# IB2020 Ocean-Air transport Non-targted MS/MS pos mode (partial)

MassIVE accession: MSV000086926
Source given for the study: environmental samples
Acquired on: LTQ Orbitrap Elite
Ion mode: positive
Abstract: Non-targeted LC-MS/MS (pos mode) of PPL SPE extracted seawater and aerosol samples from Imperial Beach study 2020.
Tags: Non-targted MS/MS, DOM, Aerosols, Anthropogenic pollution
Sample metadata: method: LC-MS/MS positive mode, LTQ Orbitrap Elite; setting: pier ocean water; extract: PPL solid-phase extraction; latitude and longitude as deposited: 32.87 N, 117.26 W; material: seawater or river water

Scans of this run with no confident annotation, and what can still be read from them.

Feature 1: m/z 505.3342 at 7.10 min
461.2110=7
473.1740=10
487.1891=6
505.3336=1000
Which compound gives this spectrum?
Best ion formula, uncertain: C24H50NaO9+. This ion alone may not settle the call.

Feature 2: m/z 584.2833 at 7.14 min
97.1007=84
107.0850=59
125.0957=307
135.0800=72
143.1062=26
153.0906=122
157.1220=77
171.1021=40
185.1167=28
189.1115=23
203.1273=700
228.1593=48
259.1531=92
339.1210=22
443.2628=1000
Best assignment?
Precursor loses C2H8NO4P to 443.2628. Low-mass fragments fit 157.1220 C9H17O2+, 153.0906 C9H13O2+, 135.0800 C9H11O+, 125.0957 C8H13O+, 107.0850 C8H11+, 97.1007 C7H13+.

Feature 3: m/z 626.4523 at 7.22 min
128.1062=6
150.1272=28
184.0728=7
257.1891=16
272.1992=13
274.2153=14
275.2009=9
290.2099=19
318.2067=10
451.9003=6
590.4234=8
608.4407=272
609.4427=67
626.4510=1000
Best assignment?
Best ion formula, uncertain: C37H60N3O5+. Confidence 0.69.
Assigned peaks: 150.1272 C10H16N+; 257.1891 C18H25O+; 272.1992 C18H26NO+; 274.2153 C18H28NO+; 290.2099 C18H28NO2+; 608.4407 C37H58N3O4+ loss of H2O; 626.4510 precursor

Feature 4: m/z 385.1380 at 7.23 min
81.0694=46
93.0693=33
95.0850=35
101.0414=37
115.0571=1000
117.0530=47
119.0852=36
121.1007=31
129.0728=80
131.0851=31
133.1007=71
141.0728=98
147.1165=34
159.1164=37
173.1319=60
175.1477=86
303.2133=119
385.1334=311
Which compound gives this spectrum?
Low-mass fragments fit 173.1319 C13H17+, 133.1007 C10H13+.

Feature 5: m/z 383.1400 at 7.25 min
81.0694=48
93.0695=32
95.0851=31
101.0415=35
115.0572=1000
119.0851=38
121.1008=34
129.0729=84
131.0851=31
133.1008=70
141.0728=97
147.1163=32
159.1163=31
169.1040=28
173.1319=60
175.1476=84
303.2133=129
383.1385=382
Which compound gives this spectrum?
Low-mass fragments fit 173.1319 C13H17+, 133.1008 C10H13+.

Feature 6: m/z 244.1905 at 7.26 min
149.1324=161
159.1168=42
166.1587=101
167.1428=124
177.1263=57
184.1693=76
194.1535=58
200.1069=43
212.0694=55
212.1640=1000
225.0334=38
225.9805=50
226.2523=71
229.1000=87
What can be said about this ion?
Ion C13H26NO3+, likely [M+H]+ of C13H25NO3; structure open. Confidence 0.86.
Assigned peaks: 149.1324 C11H17+ loss of C2H9NO3; 159.1168 C12H15+ loss of CH11NO3; 166.1587 C11H20N+ loss of C2H6O3; 167.1428 C11H19O+ loss of C2H7NO2; 177.1263 C12H17O+ loss of CH9NO2; 184.1693 C11H22NO+ loss of C2H4O2; 194.1535 C12H20NO+ loss of CH6O2; 212.1640 C12H22NO2+ loss of CH4O

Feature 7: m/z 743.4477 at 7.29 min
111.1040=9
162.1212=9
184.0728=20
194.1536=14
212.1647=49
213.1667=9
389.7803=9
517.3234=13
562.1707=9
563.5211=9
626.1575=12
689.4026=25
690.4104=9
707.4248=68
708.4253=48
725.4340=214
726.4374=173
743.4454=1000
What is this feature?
Precursor loses H2O to 725.4340, 2 H2O to 707.4248.

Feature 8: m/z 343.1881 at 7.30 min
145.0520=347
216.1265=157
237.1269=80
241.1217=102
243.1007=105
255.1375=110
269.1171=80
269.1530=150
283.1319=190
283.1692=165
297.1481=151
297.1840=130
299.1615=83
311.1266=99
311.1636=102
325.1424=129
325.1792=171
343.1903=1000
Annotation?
Probably not a sample metabolite as such: calcium adduct ion, CaC13H32N2O4Na+. Confidence 0.62.

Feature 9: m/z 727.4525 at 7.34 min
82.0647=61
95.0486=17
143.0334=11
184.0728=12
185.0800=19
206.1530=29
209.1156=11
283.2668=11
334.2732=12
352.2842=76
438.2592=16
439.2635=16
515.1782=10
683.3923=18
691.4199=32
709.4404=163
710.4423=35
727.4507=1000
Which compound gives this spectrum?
Ion C41H63N2O9+, likely [M+H]+ of C41H62N2O9; structure open. A better scan would help confirm this. Confidence 0.71.
Assigned peaks: 82.0647 C5H8N+; 95.0486 C6H7O+; 143.0334 C6H7O4+; 185.0800 C9H13O4+; 206.1530 C13H20NO+; 209.1156 C12H17O3+; 334.2732 C21H36NO2+; 352.2842 C21H38NO3+; 439.2635 C19H39N2O9+; 709.4404 C41H61N2O8+ loss of H2O; 727.4507 precursor

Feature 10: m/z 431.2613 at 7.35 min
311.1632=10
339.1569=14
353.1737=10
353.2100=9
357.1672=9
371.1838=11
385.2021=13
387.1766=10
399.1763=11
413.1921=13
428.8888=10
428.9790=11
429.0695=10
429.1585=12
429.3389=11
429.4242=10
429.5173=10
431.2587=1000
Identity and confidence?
Ion formula C20H40NaO8+; adduct and structure open. This ion alone may not settle the call.

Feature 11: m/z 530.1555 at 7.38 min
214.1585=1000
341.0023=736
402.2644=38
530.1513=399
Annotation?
Ranked ion formulas (unconfirmed): C28H24N3O8+, score 0.38.

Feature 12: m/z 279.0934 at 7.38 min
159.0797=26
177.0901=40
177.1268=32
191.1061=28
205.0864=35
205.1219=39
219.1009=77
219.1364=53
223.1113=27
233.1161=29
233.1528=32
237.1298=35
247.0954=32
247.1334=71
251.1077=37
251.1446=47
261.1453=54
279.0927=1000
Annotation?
No confident match or formula.

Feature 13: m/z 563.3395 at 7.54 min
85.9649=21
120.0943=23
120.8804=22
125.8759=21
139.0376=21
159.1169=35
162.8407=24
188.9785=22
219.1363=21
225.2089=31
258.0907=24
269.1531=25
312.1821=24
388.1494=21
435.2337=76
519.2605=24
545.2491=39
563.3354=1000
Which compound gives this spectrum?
Best ion formula, uncertain: C26H52NaO11+. This ion alone may not settle the call.

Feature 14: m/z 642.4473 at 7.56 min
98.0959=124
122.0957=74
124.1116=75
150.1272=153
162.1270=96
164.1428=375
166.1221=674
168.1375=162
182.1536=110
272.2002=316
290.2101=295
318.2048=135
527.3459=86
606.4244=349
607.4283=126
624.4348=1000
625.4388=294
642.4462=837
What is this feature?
Ion C37H60N3O6+, likely [M+H]+ of C37H59N3O6; structure open. Confidence 0.70.
Assigned peaks: 98.0959 C6H12N+; 122.0957 C8H12N+; 124.1116 C8H14N+; 150.1272 C10H16N+; 162.1270 C11H16N+; 164.1428 C11H18N+; 166.1221 C10H16NO+; 168.1375 C10H18NO+; 182.1536 C11H20NO+; 272.2002 C18H26NO+; 290.2101 C18H28NO2+; 318.2048 C19H28NO3+; 527.3459 C31H47N2O5+ loss of C6H13NO; 606.4244 C37H56N3O4+ loss of 2 H2O; 624.4348 C37H58N3O5+ loss of H2O; 642.4462 precursor

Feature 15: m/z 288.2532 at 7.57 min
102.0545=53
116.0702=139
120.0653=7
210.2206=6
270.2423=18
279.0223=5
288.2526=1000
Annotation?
[M+H]+ of C16H33NO3; a weak lead is 2-(dodecylamino)-3-hydroxybutanoic acid, CCCCCCCCCCCCNC(C(=O)O)C(C)O or something close to it. Confidence 0.59.
Chance of each structure for C16H33NO3 [M+H]+: 2-(dodecylamino)-3-hydroxybutanoic acid, CCCCCCCCCCCCNC(C(=O)O)C(C)O 0.59; other 0.41
Assigned peaks: 102.0545 C4H8NO2+ loss of C12H26O; 116.0702 C5H10NO2+ loss of C11H24O; 120.0653 C4H10NO3+ loss of C12H24; 210.2206 C14H28N+ loss of C2H6O3; 270.2423 C16H32NO2+ loss of H2O; 288.2526 precursor

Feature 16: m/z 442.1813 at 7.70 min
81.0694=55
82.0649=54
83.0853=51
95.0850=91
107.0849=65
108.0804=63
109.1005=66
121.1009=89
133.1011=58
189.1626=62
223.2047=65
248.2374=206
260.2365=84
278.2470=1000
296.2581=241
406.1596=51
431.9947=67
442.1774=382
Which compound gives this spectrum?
Low-mass fragments fit 133.1011 C10H13+, 121.1009 C9H13+, 109.1005 C8H13+, 108.0804 C7H10N+, 107.0849 C8H11+, 95.0850 C7H11+, 83.0853 C6H11+, 82.0649 C5H8N+, 81.0694 C6H9+.

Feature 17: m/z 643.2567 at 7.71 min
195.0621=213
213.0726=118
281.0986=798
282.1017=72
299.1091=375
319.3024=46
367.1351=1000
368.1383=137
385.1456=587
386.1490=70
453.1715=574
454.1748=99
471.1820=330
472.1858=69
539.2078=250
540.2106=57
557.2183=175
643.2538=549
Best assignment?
[M+Na]+ of C28H44O15, probably CC(O)CC(=O)OC(C)CC(=O)OC(C)CC(=O)OC(C)CC(=O)OC(C)CC(=O)OC(C)CC(=O)OC(C)CC(=O)O. Likely class: Carboxylic acids and derivatives. Confidence 0.80.
Chance of each structure for C28H44O15 [M+Na]+: CC(O)CC(=O)OC(C)CC(=O)OC(C)CC(=O)OC(C)CC(=O)OC(C)CC(=O)OC(C)CC(=O)OC(C)CC(=O)O 0.80; other 0.20
Assigned peaks: 195.0621 C8H12NaO4+; 213.0726 C8H14NaO5+; 281.0986 C12H18NaO6+; 299.1091 C12H20NaO7+; 367.1351 C16H24NaO8+; 385.1456 C16H26NaO9+; 453.1715 C20H30NaO10+ loss of C8H14O5; 471.1820 C20H32NaO11+ loss of C8H12O4; 539.2078 C24H36NaO12+ loss of C4H8O3; 557.2183 C24H38NaO13+ loss of C4H6O2; 643.2538 precursor

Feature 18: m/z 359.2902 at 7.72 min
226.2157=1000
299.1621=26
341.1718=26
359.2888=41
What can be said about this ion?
Ion C19H39N2O4+, likely [M+H]+ of C19H38N2O4; structure open. A better scan would help confirm this. Confidence 0.72.
Chance of each structure for C19H38N2O4 [M+H]+: CCCCCCCCCCCC(=O)NCCN(CCO)CCC(=O)O 0.11; other 0.89
Assigned peaks: 226.2157 C14H28NO+ loss of C5H11NO3; 359.2888 precursor

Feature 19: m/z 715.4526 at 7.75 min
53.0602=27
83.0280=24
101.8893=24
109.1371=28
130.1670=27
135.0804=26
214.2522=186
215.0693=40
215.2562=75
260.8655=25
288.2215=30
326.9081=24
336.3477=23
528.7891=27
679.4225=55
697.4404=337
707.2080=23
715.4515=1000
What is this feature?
Precursor loses H2O to 697.4404. Ranked ion formulas (unconfirmed): C40H63N2O9+, score 0.61. The first would be C40H62N2O9 as [M+H]+. Assuming C40H63N2O9+: peaks explained: 697.4404 C40H61N2O8+, 215.0693 C13H11O3+, 214.2522 C14H32N+, 135.0804 C9H11O+.

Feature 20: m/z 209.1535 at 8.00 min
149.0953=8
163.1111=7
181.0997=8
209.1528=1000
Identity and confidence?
Ion formula C13H21O2+; adduct and structure open. Confidence 0.99.
Assigned peaks: 149.0953 C10H13O+ loss of C3H8O; 163.1111 C11H15O+ loss of C2H6O; 209.1528 precursor

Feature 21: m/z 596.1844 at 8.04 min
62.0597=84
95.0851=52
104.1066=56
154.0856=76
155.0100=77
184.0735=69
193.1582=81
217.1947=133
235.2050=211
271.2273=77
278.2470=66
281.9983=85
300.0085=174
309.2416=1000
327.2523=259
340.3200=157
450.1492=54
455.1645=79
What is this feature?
Low-mass fragments fit 154.0856 C8H12NO2+, 104.1066 C5H14NO+, 95.0851 C7H11+, 62.0597 C2H8NO+.

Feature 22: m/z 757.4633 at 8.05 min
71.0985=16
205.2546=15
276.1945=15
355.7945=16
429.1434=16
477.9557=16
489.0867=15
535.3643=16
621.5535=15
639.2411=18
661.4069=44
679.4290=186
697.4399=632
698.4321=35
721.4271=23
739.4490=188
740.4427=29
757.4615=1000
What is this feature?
Ion C42H65N2O10+, likely [M+H]+ of C42H64N2O10; structure open. Confidence 0.70.
Chance of each structure for C42H64N2O10 [M+H]+: CNCCNCC1(O)C2OC(=O)C=C2C2C(CC3(O)C2(C)CCC2C3(O)CC3CC(C(C)C4CCCC4)CCC4C(O)CCC2(C=O)C34OC(C)=O)C1O (in silico) 0.05; CNCCNCC1(O)C2OC(=O)C=C2C2C(CC3(OC(C)=O)C2(C)CCC2C3(O)CC3CC(C(C)C4CCCC4)CCC4C(O)CCC2(C=O)C34O)C1O (in silico) 0.03; CNCCNCC1(O)C2OC(=O)C=C2C2C(CC3(O)C2(C)CCC2C3(O)CC3CC(C(C)C4CCCC4)CCC4C(OC(C)=O)CCC2(C=O)C34O)C1O (in silico) 0.03; other 0.89
Assigned peaks: 661.4069 C41H57O7+ loss of CH8N2O3; 679.4290 C40H59N2O7+ loss of C2H6O3; 697.4399 C40H61N2O8+ loss of C2H4O2; 739.4490 C42H63N2O9+ loss of H2O; 757.4615 precursor

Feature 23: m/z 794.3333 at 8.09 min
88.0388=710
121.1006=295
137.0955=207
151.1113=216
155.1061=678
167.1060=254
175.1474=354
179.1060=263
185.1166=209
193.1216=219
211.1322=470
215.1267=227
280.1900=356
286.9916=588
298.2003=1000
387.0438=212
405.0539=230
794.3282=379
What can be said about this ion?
Low-mass fragments fit 167.1060 C10H15O2+, 155.1061 C9H15O2+, 151.1113 C10H15O+, 137.0955 C9H13O+, 121.1006 C9H13+, 88.0388 C3H6NO2+.

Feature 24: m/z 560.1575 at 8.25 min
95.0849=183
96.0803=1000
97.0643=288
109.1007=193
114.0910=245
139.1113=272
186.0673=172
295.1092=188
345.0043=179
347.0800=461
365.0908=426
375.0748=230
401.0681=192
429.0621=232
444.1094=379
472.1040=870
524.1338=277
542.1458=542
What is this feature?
Precursor loses H2O to 542.1458, 2 H2O to 524.1338. Low-mass fragments fit 139.1113 C9H15O+, 114.0910 C6H12NO+, 109.1007 C8H13+, 97.0643 C6H9O+, 96.0803 C6H10N+, 95.0849 C7H11+. Ranked ion formulas (unconfirmed): C27H30NO10S+, score 0.18.

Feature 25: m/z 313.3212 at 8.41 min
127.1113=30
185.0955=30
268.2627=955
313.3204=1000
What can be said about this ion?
Likely N-[3-(dimethylamino)propyl]tetradecanamide, CCCCCCCCCCCCCC(=O)NCCCN(C)C or a close isomer (C19H40N2O, [M+H]+). Confidence 0.73.
Chance of each structure for C19H40N2O [M+H]+: N-[3-(dimethylamino)propyl]tetradecanamide, CCCCCCCCCCCCCC(=O)NCCCN(C)C 0.73; N-[3-(dimethylamino)propyl]-2-hexyloctanamide, CCCCCCC(CCCCCC)C(=O)NCCCN(C)C 0.03; other 0.24
Assigned peaks: 268.2627 C17H34NO+ loss of C2H7N; 313.3204 precursor
